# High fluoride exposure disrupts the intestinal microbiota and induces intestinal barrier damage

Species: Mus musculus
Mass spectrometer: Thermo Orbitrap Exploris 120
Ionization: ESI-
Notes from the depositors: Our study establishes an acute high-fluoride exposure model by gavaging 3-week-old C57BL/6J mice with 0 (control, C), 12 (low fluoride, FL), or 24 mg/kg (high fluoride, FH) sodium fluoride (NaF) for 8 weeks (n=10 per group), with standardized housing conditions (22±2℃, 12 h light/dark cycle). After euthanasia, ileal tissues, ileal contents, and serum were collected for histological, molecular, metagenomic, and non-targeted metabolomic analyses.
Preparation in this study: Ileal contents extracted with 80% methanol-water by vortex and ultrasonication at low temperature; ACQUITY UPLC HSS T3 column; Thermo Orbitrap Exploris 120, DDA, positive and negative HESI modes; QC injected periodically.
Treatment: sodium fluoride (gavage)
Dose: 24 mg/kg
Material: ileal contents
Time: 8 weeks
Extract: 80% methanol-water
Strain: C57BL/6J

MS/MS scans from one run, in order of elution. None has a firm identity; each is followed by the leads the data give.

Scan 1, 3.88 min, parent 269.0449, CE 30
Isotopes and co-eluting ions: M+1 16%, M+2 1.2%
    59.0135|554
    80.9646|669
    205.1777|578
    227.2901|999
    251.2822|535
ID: The ion is C15H9O5-. Possibly formed in the source. Much of the strong signal is not assigned to this ion.

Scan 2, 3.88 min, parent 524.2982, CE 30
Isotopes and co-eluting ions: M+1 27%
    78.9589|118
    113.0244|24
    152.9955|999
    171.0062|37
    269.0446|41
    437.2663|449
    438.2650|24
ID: Tentatively the lipid LPS 18:0 (C24H48NO9P, [M-H]-).
Assigned peaks: 78.9589 = O3P- | 152.9955 = C3H6O5P- | 437.2663 = C21H42O7P-

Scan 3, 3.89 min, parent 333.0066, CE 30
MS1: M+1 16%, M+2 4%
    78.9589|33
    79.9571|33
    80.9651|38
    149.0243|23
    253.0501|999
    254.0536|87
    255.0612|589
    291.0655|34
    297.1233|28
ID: Ion C15H9O7S-, likely [M-H]- of C15H10O7S; structure open.
Chance of each structure for C15H10O7S [M-H]-: Daidzein 4'-sulfate, O=c1c(-c2ccc(OS(=O)(=O)O)cc2)coc2cc(O)ccc12: 5% | (8-hydroxy-4-oxo-2-phenylchromen-7-yl) hydrogen sulfate, O=c1cc(-c2ccccc2)oc2c(O)c(OS(=O)(=O)O)ccc12: 5% | O=c1cc(-c2ccc(OS(=O)(=O)O)c(O)c2)oc2ccccc12 (in silico): 3% | other: 87%
Assigned peaks: 253.0501 = C15H9O4-

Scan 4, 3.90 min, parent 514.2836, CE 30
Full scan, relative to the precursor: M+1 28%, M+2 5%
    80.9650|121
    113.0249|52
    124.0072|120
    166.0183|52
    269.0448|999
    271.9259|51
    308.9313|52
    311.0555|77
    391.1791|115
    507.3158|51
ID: Best ion formula, uncertain: C26H44NO7S-.

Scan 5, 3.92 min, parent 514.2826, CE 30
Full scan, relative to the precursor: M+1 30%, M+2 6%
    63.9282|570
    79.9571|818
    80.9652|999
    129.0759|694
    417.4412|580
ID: Likely Taurocholic acid, CC(CCC(=O)NCCS(=O)(=O)O)C1CCC2C3C(O)CC4CC(O)CCC4(C)C3CC(O)C12C or a close isomer (C26H45NO7S, [M-H]-).

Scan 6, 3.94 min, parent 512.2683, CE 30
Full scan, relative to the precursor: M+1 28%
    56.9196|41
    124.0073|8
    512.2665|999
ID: Best ion formula, uncertain: C26H42NO7S-. Another ion of the same compound would help confirm this.

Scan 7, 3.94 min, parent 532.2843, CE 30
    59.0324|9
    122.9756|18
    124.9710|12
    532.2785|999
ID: Best ion formula, uncertain: C26H44NO8S-. What was isolated is the M+2 isotope of that ion.

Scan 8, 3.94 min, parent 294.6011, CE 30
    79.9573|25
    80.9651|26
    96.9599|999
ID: Reads as multiply charged ion. Another ion of the same compound would help confirm this.

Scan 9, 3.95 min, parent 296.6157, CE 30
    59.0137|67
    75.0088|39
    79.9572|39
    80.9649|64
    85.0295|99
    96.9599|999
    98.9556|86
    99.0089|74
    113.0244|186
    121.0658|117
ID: Reads as inorganic or metal-containing ion.

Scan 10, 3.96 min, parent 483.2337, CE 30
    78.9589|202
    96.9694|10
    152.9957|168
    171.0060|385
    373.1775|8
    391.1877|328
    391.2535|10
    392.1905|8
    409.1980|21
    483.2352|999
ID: Ion C21H40O10P-, likely [M-H]- of C21H41O10P; structure open.
Assigned peaks: 78.9589 = O3P- | 152.9957 = C3H6O5P- | 171.0060 = C3H8O6P- | 391.1877 = C18H32O7P- | 409.1980 = C18H34O8P- | 483.2352 = C21H40O10P- (precursor)

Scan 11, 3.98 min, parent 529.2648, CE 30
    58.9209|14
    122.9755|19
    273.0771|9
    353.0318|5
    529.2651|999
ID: Best ion formula, uncertain: C26H42NO8S-. What was isolated is the M+1 isotope of that ion.

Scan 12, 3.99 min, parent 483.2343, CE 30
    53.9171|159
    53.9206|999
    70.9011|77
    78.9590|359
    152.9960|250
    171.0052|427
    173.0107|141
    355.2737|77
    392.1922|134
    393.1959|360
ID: Best ion formula, uncertain: C21H40O10P-. A better scan would help confirm this. Much of the strong signal is not assigned to this ion.

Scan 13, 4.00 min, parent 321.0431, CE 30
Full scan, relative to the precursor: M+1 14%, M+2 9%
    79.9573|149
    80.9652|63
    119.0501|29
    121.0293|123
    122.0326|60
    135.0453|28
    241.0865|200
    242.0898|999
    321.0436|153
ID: Ion C15H13O6S-, likely [M-H]- of C15H14O6S; structure open. Much of the strong signal is not assigned to this ion.

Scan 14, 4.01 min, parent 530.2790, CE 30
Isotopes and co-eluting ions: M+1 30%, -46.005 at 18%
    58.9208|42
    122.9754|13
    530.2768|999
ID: Best ion formula, uncertain: C26H44NO8S-.

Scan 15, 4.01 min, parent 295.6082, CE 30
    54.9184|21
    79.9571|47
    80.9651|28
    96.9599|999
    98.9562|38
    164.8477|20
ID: Reads as inorganic or metal-containing ion.

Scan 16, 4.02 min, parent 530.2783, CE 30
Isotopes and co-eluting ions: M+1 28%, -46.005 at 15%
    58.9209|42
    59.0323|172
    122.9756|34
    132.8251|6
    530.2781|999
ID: Best ion formula, uncertain: C26H44NO8S-. A better scan would help confirm this.

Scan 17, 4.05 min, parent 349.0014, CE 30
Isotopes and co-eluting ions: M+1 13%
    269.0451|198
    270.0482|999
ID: Best ion formula, uncertain: C15H9O8S-. Much of the strong signal is not assigned to this ion.

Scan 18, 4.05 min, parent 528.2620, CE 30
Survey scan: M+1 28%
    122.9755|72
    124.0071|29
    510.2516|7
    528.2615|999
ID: Best ion formula, uncertain: C26H42NO8S-. Likely class: Steroids and steroid derivatives.
Chance of each structure for C26H43NO8S [M-H]-: CC(C=CC(=O)NCCS(=O)(=O)O)C1CCC2C3C(O)C(O)C4CC(O)CCC4(C)C3CC(O)C12C: 30% | other: 70%
Assigned peaks: 122.9755 = C2H3O4S- | 124.0071 = C2H6NO3S- | 510.2516 = C26H40NO7S- | 528.2615 = C26H42NO8S- (precursor)

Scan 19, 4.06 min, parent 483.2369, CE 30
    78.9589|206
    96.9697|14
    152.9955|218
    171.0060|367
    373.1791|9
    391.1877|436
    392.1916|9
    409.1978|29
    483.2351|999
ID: Ion C21H40O10P-, likely [M-H]- of C21H41O10P; structure open.
Assigned peaks: 78.9589 = O3P- | 152.9955 = C3H6O5P- | 171.0060 = C3H8O6P- | 391.1877 = C18H32O7P- | 409.1978 = C18H34O8P- | 483.2351 = C21H40O10P- (precursor)

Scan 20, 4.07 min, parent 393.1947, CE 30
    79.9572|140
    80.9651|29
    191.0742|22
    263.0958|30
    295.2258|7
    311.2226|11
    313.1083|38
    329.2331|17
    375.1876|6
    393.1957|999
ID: Ion C18H33O7S-, likely [M-H]- of C18H34O7S; structure open. A better scan would help confirm this.
Assigned peaks: 80.9651 = HO3S- | 191.0742 = C8H15O3S- | 263.0958 = C11H19O5S- | 311.2226 = C18H31O4- | 329.2331 = C18H33O5- | 393.1957 = C18H33O7S- (precursor)

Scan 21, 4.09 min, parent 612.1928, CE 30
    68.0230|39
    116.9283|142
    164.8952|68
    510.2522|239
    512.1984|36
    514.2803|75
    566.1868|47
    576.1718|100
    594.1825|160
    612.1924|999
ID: Losses from the precursor: H2O to 594.1825, 2 H2O to 576.1718, CH2O2 to 566.1868. No confident formula. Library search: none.

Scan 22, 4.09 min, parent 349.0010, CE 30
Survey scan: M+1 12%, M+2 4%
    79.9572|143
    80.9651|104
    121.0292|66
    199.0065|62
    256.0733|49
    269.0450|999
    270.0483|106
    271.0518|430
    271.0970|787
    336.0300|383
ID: Ion C15H9O8S-, likely [M-H]- of C15H10O8S; structure open. Much of the strong signal is not assigned to this ion.

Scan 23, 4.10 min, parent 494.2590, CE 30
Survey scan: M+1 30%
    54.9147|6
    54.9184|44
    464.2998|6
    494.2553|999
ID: Best ion formula, uncertain: C26H40NO6S-. Possibly formed in the source.

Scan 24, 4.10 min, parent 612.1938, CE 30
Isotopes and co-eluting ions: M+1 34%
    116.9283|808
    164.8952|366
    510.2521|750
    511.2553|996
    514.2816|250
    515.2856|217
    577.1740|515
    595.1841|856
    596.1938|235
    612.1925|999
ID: No confident formula. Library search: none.

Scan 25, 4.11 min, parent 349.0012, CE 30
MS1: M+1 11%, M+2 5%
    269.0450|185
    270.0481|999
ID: Best ion formula, uncertain: C15H9O8S-. Much of the strong signal is not assigned to this ion.

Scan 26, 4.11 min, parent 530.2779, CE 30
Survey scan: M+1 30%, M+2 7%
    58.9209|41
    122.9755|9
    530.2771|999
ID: Ion C26H44NO8S-, likely [M-H]- of C26H45NO8S; structure open.

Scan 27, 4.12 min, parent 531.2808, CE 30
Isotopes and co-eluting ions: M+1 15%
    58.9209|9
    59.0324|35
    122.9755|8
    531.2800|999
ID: Best ion formula, uncertain: C26H44NO8S-. What was isolated is the M+1 isotope of that ion.

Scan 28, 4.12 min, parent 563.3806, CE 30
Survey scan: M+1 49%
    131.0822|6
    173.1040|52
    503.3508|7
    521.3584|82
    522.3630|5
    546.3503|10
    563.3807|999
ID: Likely Arg-CA, CC(CCC(=O)NC(CCCNC(=N)N)C(=O)O)C1CCC2C3C(O)CC4CC(O)CCC4(C)C3CC(O)C12C or a close isomer (C30H52N4O6, [M-H]-).
Assigned peaks: 131.0822 = C5H11N2O2- | 173.1040 = C6H13N4O2- | 521.3584 = C29H49N2O6- | 563.3807 = C30H51N4O6- (precursor)

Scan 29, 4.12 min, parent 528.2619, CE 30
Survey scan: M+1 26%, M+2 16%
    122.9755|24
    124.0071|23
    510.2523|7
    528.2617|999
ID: Best ion formula, uncertain: C26H42NO8S-. Likely class: Steroids and steroid derivatives.
Chance of each structure for C26H43NO8S [M-H]-: CC(C=CC(=O)NCCS(=O)(=O)O)C1CCC2C3C(O)C(O)C4CC(O)CCC4(C)C3CC(O)C12C: 30% | other: 70%
Assigned peaks: 122.9755 = C2H3O4S- | 124.0071 = C2H6NO3S- | 510.2523 = C26H40NO7S- | 528.2617 = C26H42NO8S- (precursor)

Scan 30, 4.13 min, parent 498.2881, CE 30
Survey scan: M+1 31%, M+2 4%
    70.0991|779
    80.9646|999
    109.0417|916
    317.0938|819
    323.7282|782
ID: Best ion formula, uncertain: C26H44NO6S-. Much of the strong signal is not assigned to this ion.
